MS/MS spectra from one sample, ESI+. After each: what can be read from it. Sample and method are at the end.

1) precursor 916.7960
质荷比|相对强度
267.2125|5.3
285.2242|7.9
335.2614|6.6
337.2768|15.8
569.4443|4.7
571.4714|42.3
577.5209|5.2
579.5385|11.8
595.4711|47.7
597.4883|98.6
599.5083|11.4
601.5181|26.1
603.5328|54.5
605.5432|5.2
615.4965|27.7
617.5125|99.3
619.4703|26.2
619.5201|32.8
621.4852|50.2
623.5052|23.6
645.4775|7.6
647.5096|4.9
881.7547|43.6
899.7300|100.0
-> Ion formula C57H106NO7+; adduct and structure open. RT 9.6 min.

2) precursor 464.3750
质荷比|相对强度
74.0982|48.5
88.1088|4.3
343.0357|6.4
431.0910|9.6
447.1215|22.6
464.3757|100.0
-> Best ion formula, uncertain: C28H50NO4+. This scan alone may not settle the call. RT 11.2 min.

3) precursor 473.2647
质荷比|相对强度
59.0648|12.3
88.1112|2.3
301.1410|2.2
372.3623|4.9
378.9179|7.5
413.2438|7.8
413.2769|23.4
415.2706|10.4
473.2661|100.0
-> Losses from the precursor: C2H4O2 to 413.2438. By mass alone: 88.1112 C5H14N+. RT 11.2 min.

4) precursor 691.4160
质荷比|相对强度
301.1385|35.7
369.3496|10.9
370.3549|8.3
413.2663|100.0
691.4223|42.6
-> Best ion formula, uncertain: C40H60NaO8+. Confidence 0.68. RT 11.2 min.

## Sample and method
Study design: Lipidomics of HuH-7_Lok liver cells with stable overexpression of NAFLD-associated genes (TM6SF2 wild type and E167K variant) or antisense knockdown, grown in delipidated serum medium and loaded with oleic acid. The design compares variant and wild-type overexpression with vector controls, and knockdown with scrambled controls.
Sample: method: positive mode QTOF; run type: pooled QC
Title: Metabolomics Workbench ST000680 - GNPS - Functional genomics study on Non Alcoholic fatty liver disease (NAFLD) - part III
